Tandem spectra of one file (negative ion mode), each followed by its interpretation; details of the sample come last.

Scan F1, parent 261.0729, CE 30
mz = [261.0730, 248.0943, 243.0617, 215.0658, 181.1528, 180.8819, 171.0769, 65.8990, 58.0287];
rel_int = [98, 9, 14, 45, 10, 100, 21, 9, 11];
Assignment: Mass differences fit CH2O2 to 215.0658. By mass alone: 58.0287 C2H4NO-. RT 591 s.

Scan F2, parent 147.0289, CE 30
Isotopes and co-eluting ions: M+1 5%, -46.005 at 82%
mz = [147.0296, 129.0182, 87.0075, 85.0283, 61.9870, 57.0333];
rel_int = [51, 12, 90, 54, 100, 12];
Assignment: Ion formula C5H7O5-; adduct and structure open. Estimated probability 0.92. RT 588 s.
Peaks: 57.0333 C3H5O- (loss of C2H2O4); 85.0283 C4H5O2- (loss of CH2O3); 87.0075 C3H3O3- (loss of C2H4O2); 129.0182 C5H5O4- (loss of H2O); 147.0296 precursor

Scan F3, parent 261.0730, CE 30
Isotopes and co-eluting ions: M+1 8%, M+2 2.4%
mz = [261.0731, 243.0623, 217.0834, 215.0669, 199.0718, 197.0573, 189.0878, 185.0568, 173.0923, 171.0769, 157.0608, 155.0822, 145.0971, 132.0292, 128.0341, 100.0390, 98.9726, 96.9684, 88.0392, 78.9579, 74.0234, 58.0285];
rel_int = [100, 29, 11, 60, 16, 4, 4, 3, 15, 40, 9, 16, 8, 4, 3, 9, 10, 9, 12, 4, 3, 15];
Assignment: Mass differences fit CH2O2 to 215.0669. By mass alone: 128.0341 C5H6NO3-, 100.0390 C4H6NO2-, 88.0392 C3H6NO2-, 74.0234 C2H4NO2-, 58.0285 C2H4NO-. Candidate ion formulas, none certain: C7H18O8P- 0.16. RT 581 s.

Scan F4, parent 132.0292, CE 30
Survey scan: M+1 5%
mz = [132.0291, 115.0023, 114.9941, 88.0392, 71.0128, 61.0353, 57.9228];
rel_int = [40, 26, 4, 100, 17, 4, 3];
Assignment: Tentatively Aspartic acid, NC(CC(=O)O)C(=O)O (C4H7NO4, [M-H]-). Class: Carboxylic acids and derivatives. Estimated probability 0.55. RT 590 s.
Possible structures for C4H7NO4 [M-H]- (probability): Aspartic acid, NC(CC(=O)O)C(=O)O (55%); not listed (45%)
Peaks: 71.0128 C3H3O2- (loss of CH3NO2); 88.0392 C3H6NO2- (loss of CO2); 115.0023 C4H3O4- (loss of NH3); 132.0291 precursor

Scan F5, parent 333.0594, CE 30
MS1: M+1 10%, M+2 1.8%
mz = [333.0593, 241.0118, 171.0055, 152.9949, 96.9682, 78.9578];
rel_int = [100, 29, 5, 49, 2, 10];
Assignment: Mass differences fit C6H10O5 to 171.0055, C6H12O6 to 152.9949. Candidate ion formulas, none certain: C10H14N4O7P- 0.47. RT 588 s.

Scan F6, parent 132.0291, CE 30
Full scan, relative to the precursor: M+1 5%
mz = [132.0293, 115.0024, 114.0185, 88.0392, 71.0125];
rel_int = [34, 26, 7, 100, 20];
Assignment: Tentatively Aspartic acid, NC(CC(=O)O)C(=O)O (C4H7NO4, [M-H]-). Class: Carboxylic acids and derivatives. Estimated probability 0.55. RT 583 s.
Possible structures for C4H7NO4 [M-H]- (probability): Aspartic acid, NC(CC(=O)O)C(=O)O (55%); not listed (45%)
Peaks: 71.0125 C3H3O2- (loss of CH3NO2); 88.0392 C3H6NO2- (loss of CO2); 114.0185 C4H4NO3- (loss of H2O); 115.0024 C4H3O4- (loss of NH3); 132.0293 precursor

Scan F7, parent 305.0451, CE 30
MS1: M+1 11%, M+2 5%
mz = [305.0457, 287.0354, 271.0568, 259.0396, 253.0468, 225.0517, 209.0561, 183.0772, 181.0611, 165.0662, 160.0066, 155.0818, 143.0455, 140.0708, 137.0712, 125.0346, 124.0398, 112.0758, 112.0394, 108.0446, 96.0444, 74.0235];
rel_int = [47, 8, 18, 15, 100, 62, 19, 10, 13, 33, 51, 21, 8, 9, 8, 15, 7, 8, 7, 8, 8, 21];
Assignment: Tentative composition C10H13N2O7S-. RT 582 s.

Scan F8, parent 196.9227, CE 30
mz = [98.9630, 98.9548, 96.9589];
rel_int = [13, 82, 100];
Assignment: Reads as inorganic or metal-containing ion. Estimated probability 0.80. RT 595 s.

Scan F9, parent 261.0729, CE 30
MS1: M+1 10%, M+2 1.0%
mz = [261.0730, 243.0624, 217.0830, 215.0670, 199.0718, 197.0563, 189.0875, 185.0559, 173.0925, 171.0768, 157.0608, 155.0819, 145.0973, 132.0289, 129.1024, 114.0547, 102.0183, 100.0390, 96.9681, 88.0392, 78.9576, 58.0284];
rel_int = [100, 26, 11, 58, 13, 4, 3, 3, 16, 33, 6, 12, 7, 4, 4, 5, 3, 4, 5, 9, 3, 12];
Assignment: By mass alone: 114.0547 C5H8NO2-, 102.0183 C3H4NO3-, 100.0390 C4H6NO2-, 88.0392 C3H6NO2-, 58.0284 C2H4NO-. Candidate ion formulas, none certain: C7H18O8P- 0.15. RT 588 s.

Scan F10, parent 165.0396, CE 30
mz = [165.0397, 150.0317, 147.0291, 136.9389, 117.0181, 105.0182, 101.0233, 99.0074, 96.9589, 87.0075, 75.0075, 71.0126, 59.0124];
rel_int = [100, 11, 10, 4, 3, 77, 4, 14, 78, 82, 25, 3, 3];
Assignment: Tentative composition C5H9O6-. Estimated probability 0.79. RT 594 s.
Peaks: 71.0126 C3H3O2- (loss of C2H6O4); 75.0075 C2H3O3- (loss of C3H6O3); 87.0075 C3H3O3- (loss of C2H6O3); 99.0074 C4H3O3- (loss of CH6O3); 101.0233 C4H5O3- (loss of CH2O2 + H2O); 105.0182 C3H5O4- (loss of C2H4O2); 117.0181 C4H5O4- (loss of CH4O2); 147.0291 C5H7O5- (loss of H2O); 165.0397 precursor

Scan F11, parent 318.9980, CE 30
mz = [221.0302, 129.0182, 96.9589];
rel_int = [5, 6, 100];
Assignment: Likely formula C7H12O12S ([M-H]-, ion C7H11O12S-). Class: Organooxygen compounds. Estimated probability 0.81. RT 594 s.
Possible structures for C7H12O12S [M-H]- (probability): O=C(O)C(O)C(O)C(O)C(OS(=O)(=O)O)C(O)C(=O)O (in silico) (9%); O=C(O)C(O)C(O)C(OS(=O)(=O)O)C(O)C(O)C(=O)O (in silico) (6%); not listed (85%)
Peaks: 96.9589 HO4S-; 129.0182 C5H5O4-

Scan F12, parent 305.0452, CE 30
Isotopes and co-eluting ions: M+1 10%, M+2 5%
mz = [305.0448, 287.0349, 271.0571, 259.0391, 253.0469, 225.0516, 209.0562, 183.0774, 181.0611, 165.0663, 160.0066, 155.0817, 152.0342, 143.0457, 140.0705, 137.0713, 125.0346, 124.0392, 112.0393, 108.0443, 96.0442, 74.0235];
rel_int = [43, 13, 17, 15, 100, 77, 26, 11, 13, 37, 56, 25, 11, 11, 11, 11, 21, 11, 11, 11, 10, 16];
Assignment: Tentative composition C10H13N2O7S-. Estimated probability 0.81. RT 586 s.
Peaks: 74.0235 C2H4NO2-; 96.0442 C5H6NO-; 108.0443 C6H6NO-; 112.0393 C5H6NO2-; 124.0392 C6H6NO2-; 125.0346 C5H5N2O2-; 137.0713 C7H9N2O-; 140.0705 C7H10NO2-; 143.0457 C5H7N2O3-; 152.0342 C7H6NO3-; 155.0817 C7H11N2O2-; 160.0066 C5H6NO3S-; 165.0663 C8H9N2O2-; 181.0611 C8H9N2O3-; 209.0562 C9H9N2O4- (loss of CH4O3S); 305.0448 precursor

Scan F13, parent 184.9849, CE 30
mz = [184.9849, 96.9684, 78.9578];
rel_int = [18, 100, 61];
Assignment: Tentatively 3-phosphoglyceric acid, O=C(O)C(O)COP(=O)(O)O (C3H7O7P, [M-H]-). Estimated probability 0.59. RT 595 s.
Possible structures for C3H7O7P [M-H]- (probability): 3-phosphoglyceric acid, O=C(O)C(O)COP(=O)(O)O (59%); 2-phosphoglyceric acid, O=C(O)C(CO)OP(=O)(O)O (22%); phosphono 2,3-dihydroxypropanoate, O=C(OP(=O)(O)O)C(O)CO (3%); not listed (16%)
Peaks: 78.9578 O3P-; 96.9684 H2O4P- (loss of C3H4O3); 184.9849 precursor

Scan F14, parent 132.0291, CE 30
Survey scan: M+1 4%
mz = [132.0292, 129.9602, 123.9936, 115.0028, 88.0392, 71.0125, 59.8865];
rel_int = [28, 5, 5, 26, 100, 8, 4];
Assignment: Tentatively Aspartic acid, NC(CC(=O)O)C(=O)O (C4H7NO4, [M-H]-). Class: Carboxylic acids and derivatives. Estimated probability 0.54. RT 587 s.
Possible structures for C4H7NO4 [M-H]- (probability): Aspartic acid, NC(CC(=O)O)C(=O)O (54%); not listed (46%)
Peaks: 71.0125 C3H3O2- (loss of CH3NO2); 88.0392 C3H6NO2- (loss of CO2); 115.0028 C4H3O4- (loss of NH3); 132.0292 precursor

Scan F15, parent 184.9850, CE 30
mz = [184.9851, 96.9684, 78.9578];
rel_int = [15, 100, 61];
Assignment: Tentatively 3-phosphoglyceric acid, O=C(O)C(O)COP(=O)(O)O (C3H7O7P, [M-H]-). Estimated probability 0.59. RT 589 s.
Possible structures for C3H7O7P [M-H]- (probability): 3-phosphoglyceric acid, O=C(O)C(O)COP(=O)(O)O (59%); 2-phosphoglyceric acid, O=C(O)C(CO)OP(=O)(O)O (22%); phosphono 2,3-dihydroxypropanoate, O=C(OP(=O)(O)O)C(O)CO (3%); not listed (16%)
Peaks: 78.9578 O3P-; 96.9684 H2O4P- (loss of C3H4O3); 184.9851 precursor

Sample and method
Organism: Arabidopsis thaliana
MS platform: Thermo Q Exactive HF hybrid Orbitrap
Material: plant tissue
Method: HILIC amide, negative mode
Project: Arabidopsis Nit1 knockout metabolomics
